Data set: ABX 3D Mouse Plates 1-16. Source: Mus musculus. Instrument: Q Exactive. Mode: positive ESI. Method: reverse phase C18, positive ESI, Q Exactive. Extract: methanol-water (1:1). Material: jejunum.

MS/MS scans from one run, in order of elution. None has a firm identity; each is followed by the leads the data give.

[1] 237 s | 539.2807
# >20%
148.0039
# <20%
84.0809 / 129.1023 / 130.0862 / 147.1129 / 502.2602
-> Small ions: 130.0862 C6H12NO2+, 84.0809 C5H10N+. No formula scored well. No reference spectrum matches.

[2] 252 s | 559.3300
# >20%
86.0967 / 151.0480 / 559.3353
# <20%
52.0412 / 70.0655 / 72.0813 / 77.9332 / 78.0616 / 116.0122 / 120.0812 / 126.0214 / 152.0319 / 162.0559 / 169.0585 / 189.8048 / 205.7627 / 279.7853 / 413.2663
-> Small ions: 120.0812 C8H10N+, 86.0967 C5H12N+, 72.0813 C4H10N+, 70.0655 C4H8N+. Often a marker: 120.0812 (phenylalanine immonium), 86.0967 (leucine or isoleucine immonium), 70.0655 (proline immonium); isomers are possible. No formula scored well. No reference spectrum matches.

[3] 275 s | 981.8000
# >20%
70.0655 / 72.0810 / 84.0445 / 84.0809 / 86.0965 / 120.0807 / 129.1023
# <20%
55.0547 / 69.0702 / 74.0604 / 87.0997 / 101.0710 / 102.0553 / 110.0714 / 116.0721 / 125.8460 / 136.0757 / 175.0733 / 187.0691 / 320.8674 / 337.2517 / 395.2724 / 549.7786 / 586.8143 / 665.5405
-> Small ions: 136.0757 C8H10NO+, 120.0807 C8H10N+, 110.0714 C5H8N3+, 102.0553 C4H8NO2+, 101.0710 C4H9N2O+, 86.0965 C5H12N+, 84.0809 C5H10N+, 84.0445 C4H6NO+, 74.0604 C3H8NO+, 72.0810 C4H10N+, 70.0655 C4H8N+, 69.0702 C5H9+, 55.0547 C4H7+. Often a marker: 120.0807 (phenylalanine immonium), 86.0965 (leucine or isoleucine immonium), 84.0809 (lysine or pipecolate immonium); isomers are possible. No formula scored well. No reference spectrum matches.

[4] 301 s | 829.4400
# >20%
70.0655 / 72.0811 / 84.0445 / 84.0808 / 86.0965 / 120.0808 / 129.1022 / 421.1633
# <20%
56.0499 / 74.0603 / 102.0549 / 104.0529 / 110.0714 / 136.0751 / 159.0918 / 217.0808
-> Small ions: 159.0918 C10H11N2+, 120.0808 C8H10N+, 110.0714 C5H8N3+, 86.0965 C5H12N+, 84.0808 C5H10N+, 84.0445 C4H6NO+, 72.0811 C4H10N+, 70.0655 C4H8N+, 56.0499 C3H6N+. Often a marker: 120.0808 (phenylalanine immonium), 110.0714 (histidine immonium), 86.0965 (leucine or isoleucine immonium); isomers are possible. No formula scored well. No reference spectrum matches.

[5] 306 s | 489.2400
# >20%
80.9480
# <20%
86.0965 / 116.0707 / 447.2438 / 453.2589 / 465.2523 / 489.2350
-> Small ions: 116.0707 C5H10NO2+, 86.0965 C5H12N+. No formula scored well. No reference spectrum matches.

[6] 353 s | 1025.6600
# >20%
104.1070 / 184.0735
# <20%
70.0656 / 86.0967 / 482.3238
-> Small ions: 104.1070 C5H14NO+, 86.0967 C5H12N+. Often a marker: 104.1070 (choline); isomers are possible. No formula scored well. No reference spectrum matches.

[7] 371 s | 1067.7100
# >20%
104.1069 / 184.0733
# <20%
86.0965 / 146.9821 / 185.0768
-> Small ions: 104.1069 C5H14NO+, 86.0965 C5H12N+. Often a marker: 104.1069 (choline); isomers are possible. No formula scored well. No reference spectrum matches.

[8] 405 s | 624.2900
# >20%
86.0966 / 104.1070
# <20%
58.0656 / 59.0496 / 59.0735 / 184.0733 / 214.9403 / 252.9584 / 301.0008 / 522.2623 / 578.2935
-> Small ions: 104.1070 C5H14NO+, 86.0966 C5H12N+, 58.0656 C3H8N+. Often a marker: 104.1070 (choline); isomers are possible. No formula scored well. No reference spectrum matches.

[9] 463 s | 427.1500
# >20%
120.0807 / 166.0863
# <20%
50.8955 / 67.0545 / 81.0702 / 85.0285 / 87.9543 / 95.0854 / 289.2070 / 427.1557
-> Tentative formulas, best first: C22H23N2O7+, score 0.78; C23H27N2O2S2+, score 0.10. If right, neutral C22H22N2O7, [M+H]+. Assuming C22H23N2O7+: peaks explained: 166.0863 C9H12NO2+, 120.0807 C8H10N+, 95.0854 C7H11+, 85.0285 C4H5O2+, 81.0702 C6H9+, 67.0545 C5H7+. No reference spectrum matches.
